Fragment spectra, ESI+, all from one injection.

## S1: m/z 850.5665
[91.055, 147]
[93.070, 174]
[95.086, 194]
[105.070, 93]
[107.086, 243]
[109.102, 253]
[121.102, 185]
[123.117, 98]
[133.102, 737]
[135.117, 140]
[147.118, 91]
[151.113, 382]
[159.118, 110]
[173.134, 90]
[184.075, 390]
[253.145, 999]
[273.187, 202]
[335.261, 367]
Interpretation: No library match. No formula scored well. Fragments with one fitting formula: 123.117 C9H15+, 105.070 C8H9+, 95.086 C7H11+, 93.070 C7H9+, 91.055 C7H7+. It comes off at 15.8 min.

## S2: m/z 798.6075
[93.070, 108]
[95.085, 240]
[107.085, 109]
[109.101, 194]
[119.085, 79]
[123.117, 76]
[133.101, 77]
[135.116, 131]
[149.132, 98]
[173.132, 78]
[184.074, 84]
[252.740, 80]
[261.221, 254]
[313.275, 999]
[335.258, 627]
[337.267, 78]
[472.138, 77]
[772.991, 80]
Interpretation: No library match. No formula scored well. Fragments with one fitting formula: 173.132 C13H17+, 135.116 C10H15+, 133.101 C10H13+, 123.117 C9H15+, 119.085 C9H11+, 109.101 C8H13+, 107.085 C8H11+, 95.085 C7H11+, 93.070 C7H9+. It comes off at 16.0 min.

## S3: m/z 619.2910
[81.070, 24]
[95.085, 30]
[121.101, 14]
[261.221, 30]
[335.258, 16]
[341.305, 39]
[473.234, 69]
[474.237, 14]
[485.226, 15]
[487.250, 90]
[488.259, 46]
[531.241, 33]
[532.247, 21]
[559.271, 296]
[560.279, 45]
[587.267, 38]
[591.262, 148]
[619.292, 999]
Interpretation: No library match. No formula scored well. Neutral losses: C6H10O4 to 473.234. Fragments with one fitting formula: 95.085 C7H11+, 81.070 C6H9+. It comes off at 16.3 min.

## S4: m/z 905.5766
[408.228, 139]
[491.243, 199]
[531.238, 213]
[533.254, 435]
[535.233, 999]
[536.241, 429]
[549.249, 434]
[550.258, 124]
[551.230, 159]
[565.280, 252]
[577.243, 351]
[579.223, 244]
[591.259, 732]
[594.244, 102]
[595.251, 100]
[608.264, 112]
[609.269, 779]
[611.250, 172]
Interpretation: Best ion formula, uncertain: C55H77N4O7+. It comes off at 16.4 min.
Peak assignments: 408.228 C24H30N3O3+; 535.233 C32H31N4O4+; 536.241 C34H34NO5+; 549.249 C33H33N4O4+; 550.258 C35H36NO5+; 565.280 C34H37N4O4+; 577.243 C34H33N4O5+; 579.223 C33H31N4O6+; 591.259 C35H35N4O5+; 608.264 C37H38NO7+; 609.269 C35H37N4O6+; 611.250 C34H35N4O7+

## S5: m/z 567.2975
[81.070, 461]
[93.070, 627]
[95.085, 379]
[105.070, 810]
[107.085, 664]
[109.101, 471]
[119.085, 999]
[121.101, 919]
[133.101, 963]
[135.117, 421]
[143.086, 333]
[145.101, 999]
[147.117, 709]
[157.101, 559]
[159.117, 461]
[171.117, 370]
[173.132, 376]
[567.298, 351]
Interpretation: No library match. Tentative formulas, best first: C33H43O8+, score 0.17. Fragments with one fitting formula: 173.132 C13H17+, 171.117 C13H15+, 159.117 C12H15+, 157.101 C12H13+, 147.117 C11H15+, 145.101 C11H13+, 143.086 C11H11+, 135.117 C10H15+, 133.101 C10H13+, 121.101 C9H13+, 119.085 C9H11+, 109.101 C8H13+, 107.085 C8H11+, 105.070 C8H9+, 95.085 C7H11+, 93.070 C7H9+, 81.070 C6H9+. It comes off at 16.4 min.

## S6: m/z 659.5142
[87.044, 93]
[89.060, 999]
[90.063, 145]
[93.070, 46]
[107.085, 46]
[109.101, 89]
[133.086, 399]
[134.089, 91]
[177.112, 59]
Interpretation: Best ion formula, uncertain: C33H72NO11+. What was isolated is the M+1 isotope of that ion. It comes off at 16.5 min.

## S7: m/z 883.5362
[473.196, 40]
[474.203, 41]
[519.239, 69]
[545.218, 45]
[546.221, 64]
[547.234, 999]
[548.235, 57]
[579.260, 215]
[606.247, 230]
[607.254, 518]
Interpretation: Best ion formula, uncertain: C55H71N4O6+. It comes off at 16.5 min.
Peak assignments: 519.239 C32H31N4O3+; 545.218 C33H29N4O4+; 547.234 C33H31N4O4+; 579.260 C34H35N4O5+; 606.247 C35H34N4O6+•; 607.254 C35H35N4O6+
Structure candidates for C55H70N4O6 [M+H]+, most likely first: C=Cc1c(C)c2cc3nc(c4c5[nH]c(cc6nc(cc1[nH]2)C(C=O)=C6CC)c(C)c5C(=O)C4C(=O)OC)C(CCC(=O)OCC=C(C)CCCC(C)CCCC(C)CCC=C(C)C)C3C (in silico) (8%); C=CC1=C(C)C2=NC1=CC1=NC(=C(CC)C1=CO)C=C1N=C3C(=C1C)C(=O)C(C(=O)OC)C3=C1NC(=C2)C(C)C1CCC(=O)OCC=C(C)CCCC(C)CCCC1(C)CCC1C(C)C (6%); C=CC1=C(C)C2=NC1=CC1=NC(=CC3=NC4=C(C5=NC(=C2)C(C)C5CCC(=O)OCC=C(C)CCCC(C)CCCC(C)CCC=C(C)C)C(O)(C(=O)OC)C(=O)C4=C3C)C(CC)=C1C (in silico) (4%); not listed (82%)

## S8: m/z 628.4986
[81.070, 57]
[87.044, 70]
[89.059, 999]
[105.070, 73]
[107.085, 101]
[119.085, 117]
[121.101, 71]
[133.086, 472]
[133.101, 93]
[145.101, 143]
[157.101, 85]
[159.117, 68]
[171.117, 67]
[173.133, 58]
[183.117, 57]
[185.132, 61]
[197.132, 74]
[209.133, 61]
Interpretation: Best ion formula, uncertain: C32H70NO10+. The call may need more than this one scan. It comes off at 16.6 min.
Peak assignments: 81.070 C6H9+; 87.044 C4H7O2+; 89.059 C4H9O2+; 105.070 C8H9+; 107.085 C8H11+; 119.085 C9H11+; 121.101 C9H13+; 133.086 C6H13O3+; 133.101 C10H13+; 145.101 C11H13+; 157.101 C12H13+; 159.117 C12H15+; 171.117 C13H15+; 173.133 C13H17+; 183.117 C14H15+; 185.132 C14H17+; 197.132 C15H17+; 209.133 C16H17+
Structure candidates for C32H66O10 [M+NH4]+, most likely first: CCCCCCCCOCC(C)OCC(C)OCC(C)OCC(C)OCC(C)OCC(C)OCCOCCOCCO (in silico) (11%); not listed (89%)

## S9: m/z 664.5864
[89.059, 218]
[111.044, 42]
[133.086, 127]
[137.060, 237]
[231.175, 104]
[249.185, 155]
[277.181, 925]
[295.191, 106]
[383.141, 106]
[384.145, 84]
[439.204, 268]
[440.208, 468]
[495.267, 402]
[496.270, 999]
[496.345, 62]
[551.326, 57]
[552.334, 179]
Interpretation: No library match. No formula scored well. Fragments with one fitting formula: 137.060 C8H9O2+, 133.086 C6H13O3+, 89.059 C4H9O2+. It comes off at 16.7 min.

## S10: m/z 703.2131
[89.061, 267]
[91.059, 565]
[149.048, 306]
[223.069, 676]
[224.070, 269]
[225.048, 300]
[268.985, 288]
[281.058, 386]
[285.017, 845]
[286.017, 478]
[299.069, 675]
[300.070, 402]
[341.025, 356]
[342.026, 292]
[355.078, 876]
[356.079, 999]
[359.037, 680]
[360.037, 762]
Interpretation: Likely siloxane background ion. A better scan would help confirm this. It comes off at 16.8 min.

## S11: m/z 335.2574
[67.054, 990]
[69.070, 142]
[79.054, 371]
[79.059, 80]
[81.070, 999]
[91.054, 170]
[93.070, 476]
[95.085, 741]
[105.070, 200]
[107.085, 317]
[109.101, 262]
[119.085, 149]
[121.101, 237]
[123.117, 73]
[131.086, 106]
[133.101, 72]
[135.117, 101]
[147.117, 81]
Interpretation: A weak lead: MG 18:3, C21H36O4, [M+H-H2O]+. It comes off at 16.8 min.
Peak assignments: 67.054 C5H7+; 69.070 C5H9+; 79.054 C6H7+; 81.070 C6H9+; 91.054 C7H7+; 93.070 C7H9+; 95.085 C7H11+; 105.070 C8H9+; 107.085 C8H11+; 109.101 C8H13+; 119.085 C9H11+; 121.101 C9H13+; 123.117 C9H15+; 131.086 C10H11+; 133.101 C10H13+; 135.117 C10H15+; 147.117 C11H15+

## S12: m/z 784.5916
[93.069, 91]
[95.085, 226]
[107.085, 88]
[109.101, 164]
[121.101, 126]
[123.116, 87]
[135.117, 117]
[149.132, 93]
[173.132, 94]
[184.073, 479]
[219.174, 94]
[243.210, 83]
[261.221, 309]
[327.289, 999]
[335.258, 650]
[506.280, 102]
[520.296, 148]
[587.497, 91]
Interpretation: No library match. No formula scored well. Fragments with one fitting formula: 173.132 C13H17+, 149.132 C11H17+, 135.117 C10H15+, 123.116 C9H15+, 121.101 C9H13+, 109.101 C8H13+, 107.085 C8H11+, 95.085 C7H11+, 93.069 C7H9+. It comes off at 17.0 min.

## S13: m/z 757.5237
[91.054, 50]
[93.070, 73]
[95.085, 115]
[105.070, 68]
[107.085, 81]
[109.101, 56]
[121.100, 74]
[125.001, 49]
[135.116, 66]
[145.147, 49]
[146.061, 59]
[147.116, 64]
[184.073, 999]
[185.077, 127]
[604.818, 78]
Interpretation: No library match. No formula scored well. Fragments with one fitting formula: 147.116 C11H15+, 135.116 C10H15+, 109.101 C8H13+, 107.085 C8H11+, 105.070 C8H9+, 95.085 C7H11+, 93.070 C7H9+. It comes off at 17.3 min.

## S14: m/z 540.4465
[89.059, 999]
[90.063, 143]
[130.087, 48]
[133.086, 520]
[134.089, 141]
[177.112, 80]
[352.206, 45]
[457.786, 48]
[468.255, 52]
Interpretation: Likely formula C28H58O8 ([M+NH4]+, ion C28H62NO8+). It comes off at 17.3 min.
Structure candidates for C28H58O8 [M+NH4]+, most likely first: CCCCCCCCCCCCCCOCCOCCOCCOCCOCCOCCOCCO (21%); CCCCCCCCCCCCC(C)OCCOCCOCCOCCOCCOCCOCCO (in silico) (8%); not listed (71%)

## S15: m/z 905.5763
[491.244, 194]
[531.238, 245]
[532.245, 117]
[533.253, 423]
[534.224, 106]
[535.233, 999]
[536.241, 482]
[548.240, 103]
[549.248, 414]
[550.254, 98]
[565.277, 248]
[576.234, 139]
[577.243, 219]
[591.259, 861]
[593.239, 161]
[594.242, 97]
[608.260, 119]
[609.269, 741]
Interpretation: Best ion formula, uncertain: C55H77N4O7+. It comes off at 17.4 min.
Peak assignments: 534.224 C29H32N3O7+; 535.233 C32H31N4O4+; 549.248 C33H33N4O4+; 565.277 C31H39N3O7+•; 576.234 C34H32N4O5+•; 577.243 C34H33N4O5+; 591.259 C35H35N4O5+; 593.239 C34H33N4O6+; 608.260 C35H36N4O6+•; 609.269 C35H37N4O6+

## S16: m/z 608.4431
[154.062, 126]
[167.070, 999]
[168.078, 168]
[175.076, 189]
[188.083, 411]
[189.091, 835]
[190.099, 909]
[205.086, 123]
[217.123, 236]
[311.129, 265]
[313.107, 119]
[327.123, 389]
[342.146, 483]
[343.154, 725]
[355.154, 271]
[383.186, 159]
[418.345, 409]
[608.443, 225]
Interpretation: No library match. Tentative formulas, best first: C35H63NO5P+, score 0.11. Fragments with one fitting formula: 167.070 C9H11O3+. It comes off at 17.4 min.

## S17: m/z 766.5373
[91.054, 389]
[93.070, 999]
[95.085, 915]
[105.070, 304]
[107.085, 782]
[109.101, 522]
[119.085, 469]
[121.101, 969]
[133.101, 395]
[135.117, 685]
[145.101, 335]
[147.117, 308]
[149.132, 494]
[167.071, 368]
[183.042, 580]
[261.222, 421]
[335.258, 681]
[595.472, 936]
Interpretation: Best ion formula, uncertain: C43H77NO8P+. Class: Glycerophospholipids. It comes off at 17.5 min.
Peak assignments: 91.054 C7H7+; 93.070 C7H9+; 95.085 C7H11+; 105.070 C8H9+; 107.085 C8H11+; 109.101 C8H13+; 119.085 C9H11+; 121.101 C9H13+; 133.101 C10H13+; 135.117 C10H15+; 145.101 C11H13+; 147.117 C11H15+; 149.132 C11H17+; 167.071 C9H11O3+; 183.042 C5H12O5P+; 335.258 C21H35O3+; 595.472 C39H63O4+

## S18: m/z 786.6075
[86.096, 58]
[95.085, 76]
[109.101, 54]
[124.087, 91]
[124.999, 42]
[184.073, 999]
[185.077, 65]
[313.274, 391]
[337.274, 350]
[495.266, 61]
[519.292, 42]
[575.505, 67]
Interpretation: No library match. No formula scored well. Fragments with one fitting formula: 124.087 C6H10N3+, 109.101 C8H13+, 95.085 C7H11+, 86.096 C5H12N+. It comes off at 17.6 min.

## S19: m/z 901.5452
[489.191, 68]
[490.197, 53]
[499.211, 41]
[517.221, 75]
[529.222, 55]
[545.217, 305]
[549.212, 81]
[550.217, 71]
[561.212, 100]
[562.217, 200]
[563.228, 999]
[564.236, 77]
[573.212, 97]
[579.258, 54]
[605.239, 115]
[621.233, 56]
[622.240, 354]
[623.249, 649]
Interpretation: Best ion formula, uncertain: C55H73N4O7+. It comes off at 18.0 min.
Peak assignments: 490.197 C27H28N3O6+; 545.217 C33H29N4O4+; 549.212 C32H29N4O5+; 561.212 C33H29N4O5+; 563.228 C33H31N4O5+; 573.212 C34H29N4O5+; 579.258 C34H35N4O5+; 605.239 C35H33N4O6+; 621.233 C35H33N4O7+; 622.240 C35H34N4O7+•; 623.249 C35H35N4O7+
Structure candidates for C55H72N4O7 [M+H]+, most likely first: C=CC1=C(C)C2=NC1=CC1=NC(=C(CC)C1=CO)C=c1[nH]c3c(c1C)C(=O)C(O)(C(=O)OC)C=3C1=NC(=C2)C(C)C1CCC(=O)OCC=C(C)CCCC(C)CCCC(C)CCCC(C)C (50%); not listed (50%)

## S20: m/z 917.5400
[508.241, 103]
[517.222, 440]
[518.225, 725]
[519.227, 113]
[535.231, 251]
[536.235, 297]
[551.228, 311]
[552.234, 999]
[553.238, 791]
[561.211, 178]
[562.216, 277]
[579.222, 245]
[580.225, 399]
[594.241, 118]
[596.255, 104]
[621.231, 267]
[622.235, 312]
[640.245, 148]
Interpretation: Likely formula C55H72N4O8 ([M+H]+, ion C55H73N4O8+). It comes off at 18.0 min.
Peak assignments: 508.241 C37H32O2+•; 536.235 C38H32O3+•; 551.228 C32H31N4O5+; 552.234 C29H34N3O8+; 553.238 C38H33O4+; 561.211 C33H29N4O5+; 562.216 C30H32N3O8+; 579.222 C33H31N4O6+; 596.255 C40H36O5+•
Structure candidates for C55H72N4O8 [M+H]+, most likely first: C=CC1=C(C)C2=NC1=CC1=NC(=C(CC)C1=CO)C=C1N=C3C(=C1C)C(=O)OC(O)(C(=O)OC)C3=C1NC(=C2)C(C)C1CCC(=O)OCC=C(C)CCCC(C)CCCC(C)CCCC(C)C (45%); not listed (55%)

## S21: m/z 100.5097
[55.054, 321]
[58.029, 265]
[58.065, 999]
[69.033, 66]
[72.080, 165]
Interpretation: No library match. No formula scored well. It comes off at 18.1 min.

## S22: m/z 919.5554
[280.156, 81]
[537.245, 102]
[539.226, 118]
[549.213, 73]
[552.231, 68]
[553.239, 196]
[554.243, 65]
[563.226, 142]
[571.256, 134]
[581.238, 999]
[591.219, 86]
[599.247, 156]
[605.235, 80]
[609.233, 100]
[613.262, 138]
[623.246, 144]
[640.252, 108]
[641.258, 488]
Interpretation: Likely formula C55H74N4O8 ([M+H]+, ion C55H75N4O8+). Class: Tetrapyrroles and derivatives. A better scan would help confirm this. It comes off at 18.1 min.
Peak assignments: 539.226 C31H31N4O5+; 549.213 C32H29N4O5+; 552.231 C29H34N3O8+; 553.239 C29H35N3O8+•; 563.226 C33H31N4O5+; 581.238 C33H33N4O6+; 599.247 C33H35N4O7+; 609.233 C34H33N4O7+; 613.262 C34H37N4O7+; 640.252 C35H36N4O8+•; 641.258 C35H37N4O8+
Structure candidates for C55H74N4O8 [M+H]+, most likely first: CCC1=C(C=O)c2cc3[nH]c(cc4nc(c5c6[nH]c(cc1n2)c(C)c6C(=O)C5C(=O)OC)C(CCC(=O)OCC=C(C)CCCC(C)CCCC(C)CCCC(C)C)C4C)c(C)c3C(O)CO (in silico) (9%); CCC1=C(C)C2=CC3=NC(=C(C)C3=C(C)O)C=C3NC(=C4C5=NC(=CC1=N2)C(C)=C5C(=O)OC4(O)C(=O)OC)C(CCC(=O)OCC=C(C)CCCC(C)CCCC(C)CCCC(C)C)C3C (4%); not listed (87%)

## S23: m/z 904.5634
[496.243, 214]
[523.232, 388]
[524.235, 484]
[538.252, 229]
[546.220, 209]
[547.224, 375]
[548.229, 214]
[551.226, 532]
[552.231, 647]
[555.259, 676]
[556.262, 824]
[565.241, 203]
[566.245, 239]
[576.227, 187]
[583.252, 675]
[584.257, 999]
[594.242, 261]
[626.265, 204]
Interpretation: Best ion formula, uncertain: C55H75N4O7+. What was isolated is the M+1 isotope of that ion. It comes off at 18.2 min.

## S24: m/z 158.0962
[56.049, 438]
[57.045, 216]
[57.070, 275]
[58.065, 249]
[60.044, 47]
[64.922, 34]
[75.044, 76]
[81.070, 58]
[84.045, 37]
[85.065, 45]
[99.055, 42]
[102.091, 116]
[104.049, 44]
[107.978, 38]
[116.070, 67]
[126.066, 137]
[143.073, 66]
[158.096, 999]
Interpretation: Best ion formula, uncertain: C11H12N+. Possibly formed in the source. It comes off at 18.4 min.

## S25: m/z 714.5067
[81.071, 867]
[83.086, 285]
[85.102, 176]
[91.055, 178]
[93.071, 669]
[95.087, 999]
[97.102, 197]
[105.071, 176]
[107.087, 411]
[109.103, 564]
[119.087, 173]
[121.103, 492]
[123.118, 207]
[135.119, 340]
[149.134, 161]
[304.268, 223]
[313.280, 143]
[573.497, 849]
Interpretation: Best ion formula, uncertain: C39H73NO8P+. It comes off at 18.5 min.

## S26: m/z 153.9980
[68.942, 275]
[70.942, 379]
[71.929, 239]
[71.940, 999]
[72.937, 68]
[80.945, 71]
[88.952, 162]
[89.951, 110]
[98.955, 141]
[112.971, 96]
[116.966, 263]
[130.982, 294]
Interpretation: Likely inorganic or metal-containing ion. It comes off at 18.6 min.

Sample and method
Species: Piper
Acquired on: Orbitrap ID-X
Preparation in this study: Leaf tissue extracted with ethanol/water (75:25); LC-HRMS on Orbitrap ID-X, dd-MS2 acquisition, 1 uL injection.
Material: leaf
Method: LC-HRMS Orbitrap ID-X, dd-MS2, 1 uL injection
Extract: ethanol/water 75:25
Project: Piper Plants LC-HRMS Screening
